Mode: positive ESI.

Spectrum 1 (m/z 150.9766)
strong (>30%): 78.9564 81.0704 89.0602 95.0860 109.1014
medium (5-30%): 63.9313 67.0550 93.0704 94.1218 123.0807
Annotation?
No annotation. Eluted at 0.4 min. CE 30.

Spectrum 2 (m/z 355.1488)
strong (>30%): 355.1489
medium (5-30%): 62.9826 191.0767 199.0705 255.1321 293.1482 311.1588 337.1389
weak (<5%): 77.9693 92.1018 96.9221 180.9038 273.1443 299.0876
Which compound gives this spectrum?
Neutral losses: H2O to 337.1389, C4H8 to 299.0876. Eluted at 0.4 min. CE 30.

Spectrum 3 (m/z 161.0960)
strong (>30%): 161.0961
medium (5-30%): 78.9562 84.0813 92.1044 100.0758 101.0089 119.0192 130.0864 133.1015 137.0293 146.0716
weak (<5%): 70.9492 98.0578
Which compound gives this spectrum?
Neutral losses: CO to 133.1015. The spectrum may be mixed. Eluted at 0.5 min. CE 30.

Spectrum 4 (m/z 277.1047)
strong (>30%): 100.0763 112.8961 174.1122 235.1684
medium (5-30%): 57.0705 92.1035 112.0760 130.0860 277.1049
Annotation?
Ion formula probably C13H18NaO5+. This ion alone may not settle the call. Some main peaks are unassigned, so the spectrum may be mixed. The spectrum may be mixed. Eluted at 0.5 min. CE 30.

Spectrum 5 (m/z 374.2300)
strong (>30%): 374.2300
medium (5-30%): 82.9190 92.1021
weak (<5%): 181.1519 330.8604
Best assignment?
The ion is C20H33NNaO4+. This ion alone may not settle the call. Eluted at 0.5 min. CE 30.

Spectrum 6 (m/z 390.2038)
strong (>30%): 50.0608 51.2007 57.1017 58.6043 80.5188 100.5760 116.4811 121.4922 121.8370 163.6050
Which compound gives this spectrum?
The ion is C20H33KNO4+. This ion alone may not settle the call. Some main peaks are unassigned, so the spectrum may be mixed. Eluted at 0.5 min. CE 30.

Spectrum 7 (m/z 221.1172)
strong (>30%): 137.0596 [C8H9O2+ (loss of C5H8O)] 193.1221 [C12H17O2+ (loss of CO)] 221.1171 [C13H17O3+ (precursor)]
medium (5-30%): 50.0755 57.0707 [C4H9+] 76.0687 80.9483 92.1027 119.0190 138.9378 151.1120 [C10H15O+ (loss of C3H2O2)] 165.0549 [C9H9O3+ (loss of C4H8)] 202.8860
What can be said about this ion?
Ion formula probably C13H17O3+. Eluted at 0.5 min. CE 30.

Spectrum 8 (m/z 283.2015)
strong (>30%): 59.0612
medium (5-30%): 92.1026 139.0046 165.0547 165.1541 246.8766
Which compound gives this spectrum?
Ranked ion formulas (unconfirmed): C15H27N2O3+ (31% of fragment height). The spectrum may be mixed. Eluted at 0.6 min. CE 30.

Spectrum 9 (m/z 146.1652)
strong (>30%): 72.0815 [C4H10N+ (loss of C3H10N2)]
medium (5-30%): 58.0660 [C3H8N+ (loss of C4H12N2)] 75.0923 [C3H11N2+ (loss of C4H9N)] 86.0971 [C5H12N+ (loss of C2H8N2)] 87.0445 92.1029 100.1124 [C6H14N+ (loss of CH6N2)] 104.1073 104.9926 110.0966 112.1122 128.1072 129.1388 [C7H17N2+ (loss of NH3)] 146.1653 [C7H20N3+ (precursor)]
Best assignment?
Tentatively spermidine, NCCCCNCCCN (C7H19N3, [M+H]+). The spectrum may be mixed. Eluted at 0.6 min. CE 30.
Possible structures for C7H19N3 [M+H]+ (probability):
  0.59 spermidine, NCCCCNCCCN
  0.41 none of these

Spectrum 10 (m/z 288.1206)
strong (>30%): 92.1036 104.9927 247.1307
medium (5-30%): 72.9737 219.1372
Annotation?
The ion is C14H19NNaO4+. This ion alone may not settle the call. Some main peaks are unassigned, so the spectrum may be mixed. Eluted at 0.6 min. CE 30.

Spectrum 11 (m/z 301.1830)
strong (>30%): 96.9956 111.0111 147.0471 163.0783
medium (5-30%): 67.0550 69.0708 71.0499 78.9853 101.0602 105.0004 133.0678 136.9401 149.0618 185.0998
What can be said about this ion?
Unknown. Eluted at 0.6 min. CE 30.

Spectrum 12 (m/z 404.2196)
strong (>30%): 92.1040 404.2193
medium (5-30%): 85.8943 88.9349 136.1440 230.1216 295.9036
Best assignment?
The ion is C21H35KNO4+. This ion alone may not settle the call. Some main peaks are unassigned, so the spectrum may be mixed. Eluted at 0.6 min. CE 30.

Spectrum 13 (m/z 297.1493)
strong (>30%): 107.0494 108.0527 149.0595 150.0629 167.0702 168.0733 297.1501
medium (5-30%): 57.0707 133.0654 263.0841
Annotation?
No confident match or formula. Eluted at 0.6 min. CE 30.

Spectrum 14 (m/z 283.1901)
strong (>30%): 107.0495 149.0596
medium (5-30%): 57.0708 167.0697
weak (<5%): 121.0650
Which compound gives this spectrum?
Ranked ion formulas (unconfirmed): C16H27O4+ (68% of fragment height). If right, neutral C16H26O4, [M+H]+. Under C16H27O4+: peaks explained: 149.0596 C9H9O2+, 107.0495 C7H7O+, 57.0708 C4H9+. Eluted at 0.6 min. CE 30.

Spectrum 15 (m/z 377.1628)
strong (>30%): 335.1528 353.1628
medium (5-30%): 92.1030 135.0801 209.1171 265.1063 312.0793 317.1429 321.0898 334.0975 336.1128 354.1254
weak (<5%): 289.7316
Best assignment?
Ranked ion formulas (unconfirmed): C17H29O7S+ (44% of fragment height). Neutral losses: C2H2O to 335.1528. The spectrum may be mixed. Eluted at 0.7 min. CE 30.

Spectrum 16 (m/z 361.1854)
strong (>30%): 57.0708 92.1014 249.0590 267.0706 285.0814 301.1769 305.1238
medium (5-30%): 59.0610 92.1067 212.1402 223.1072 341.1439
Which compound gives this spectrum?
Neutral losses: C4H8 to 305.1238. Eluted at 0.7 min. CE 30.

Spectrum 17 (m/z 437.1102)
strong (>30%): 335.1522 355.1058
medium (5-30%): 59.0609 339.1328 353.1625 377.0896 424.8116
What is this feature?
Neutral losses: C2H4O2 to 377.0896. Eluted at 0.7 min. CE 30.

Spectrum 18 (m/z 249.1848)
strong (>30%): 193.1224 [C12H17O2+ (loss of C4H8)] 249.1849 [C16H25O2+ (precursor)]
medium (5-30%): 54.9846 125.1507 132.1385
What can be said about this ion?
Ion formula probably C16H25O2+. Eluted at 0.7 min. CE 30.

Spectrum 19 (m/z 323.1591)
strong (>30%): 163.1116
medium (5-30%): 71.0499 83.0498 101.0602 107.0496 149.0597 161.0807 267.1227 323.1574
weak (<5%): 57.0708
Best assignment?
Unknown. The spectrum may be mixed. Eluted at 0.7 min. CE 30.

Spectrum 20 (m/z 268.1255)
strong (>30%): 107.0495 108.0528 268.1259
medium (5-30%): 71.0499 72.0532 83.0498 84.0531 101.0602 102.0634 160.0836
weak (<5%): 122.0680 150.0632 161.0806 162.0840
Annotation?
The ion is C14H19O5+. The selected precursor is its M+1 isotope peak. Eluted at 0.8 min. CE 30.

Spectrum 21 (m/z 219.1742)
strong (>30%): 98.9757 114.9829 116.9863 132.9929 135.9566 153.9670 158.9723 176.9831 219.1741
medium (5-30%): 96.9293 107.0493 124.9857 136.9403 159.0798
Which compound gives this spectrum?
The ion is C15H23O+. May be an in-source fragment. Some main peaks are unassigned, so the spectrum may be mixed. Eluted at 0.8 min. CE 30.

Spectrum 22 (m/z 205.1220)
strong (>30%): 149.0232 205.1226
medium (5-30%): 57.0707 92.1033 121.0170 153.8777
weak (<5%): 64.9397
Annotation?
Ion formula probably C13H17O2+. This ion alone may not settle the call. Eluted at 0.8 min. CE 30.

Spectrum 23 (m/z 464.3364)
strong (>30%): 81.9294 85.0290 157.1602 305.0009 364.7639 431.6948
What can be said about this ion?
Ion formula probably C27H46NO5+. Some main peaks are unassigned, so the spectrum may be mixed. Eluted at 0.8 min. CE 30.

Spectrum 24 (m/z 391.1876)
strong (>30%): 149.0233 [C8H5O3+]
medium (5-30%): 55.0332 57.0707 [C4H9+] 71.0862 [C5H11+] 73.0341 92.1058 111.9553 167.0335 [C8H7O4+] 180.1401
Annotation?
Ion formula probably C20H32KO5+. This ion alone may not settle the call. Eluted at 0.8 min. CE 30.

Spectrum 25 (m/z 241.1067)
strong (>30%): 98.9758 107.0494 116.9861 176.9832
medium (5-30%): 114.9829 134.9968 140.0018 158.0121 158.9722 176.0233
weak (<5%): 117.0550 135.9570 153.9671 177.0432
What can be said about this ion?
Likely formula C12H16O5 ([M+H]+, ion C12H17O5+). Some main peaks are unassigned, so the spectrum may be mixed. The spectrum may be mixed. Eluted at 0.8 min. CE 30.

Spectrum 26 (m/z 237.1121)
strong (>30%): 57.0705 [C4H9+] 83.0861 [C6H11+] 87.0065 107.0496 [C7H7O+] 111.0450 [C6H7O2+] 117.9637 133.1004 144.9966
Identity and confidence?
Ion formula probably C13H17O4+. The spectrum may be mixed. Eluted at 0.9 min. CE 30.

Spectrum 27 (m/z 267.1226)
strong (>30%): 107.0495 [C7H7O+] 140.9949 168.9895 267.1230 [C14H19O5+ (precursor)]
medium (5-30%): 71.0498 [C4H7O+] 83.0498 [C5H7O+] 92.1031 98.9846 101.0598 [C5H9O2+] 159.0802 [C11H11O+] 161.0807 [C7H13O4+]
weak (<5%): 160.1513
Best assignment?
The ion is C14H19O5+. This scan alone may not settle the call. Eluted at 0.9 min. CE 30.

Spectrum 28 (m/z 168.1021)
strong (>30%): 109.0648 [C7H9O+ (loss of C2H5NO)] 126.0912 [C7H12NO+ (loss of C2H2O)] 168.1010 [C9H14NO2+ (precursor)]
medium (5-30%): 67.9396 92.1040 151.0750 [C9H11O2+ (loss of NH3)]
Annotation?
Likely formula C9H13NO2 ([M+H]+, ion C9H14NO2+). Eluted at 0.9 min. CE 30.
Possible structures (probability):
  0.29 Azaspirodecanedione, O=C1CC2(CCCC2)CC(=O)N1 as [M+H]+
  0.12 p-Tolyl acetate, CC(=O)Oc1ccc(C)cc1 as [M+NH4]+
  0.04 o-Tolyl acetate, CC(=O)Oc1ccccc1C as [M+NH4]+
  0.55 none of these

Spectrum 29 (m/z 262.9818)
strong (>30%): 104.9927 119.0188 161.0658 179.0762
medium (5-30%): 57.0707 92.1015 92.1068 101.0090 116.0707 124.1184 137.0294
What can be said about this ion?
No annotation. The spectrum may be mixed. Eluted at 1.0 min. CE 30.

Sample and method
Source: Homo sapiens
MS platform: Thermo Q Exactive Orbitrap
Sample: method: lipidomics, positive mode; extract: MeOH:MeCN:H2O (5:3:2); material: cultured CD34+-derived reticulocytes
Title: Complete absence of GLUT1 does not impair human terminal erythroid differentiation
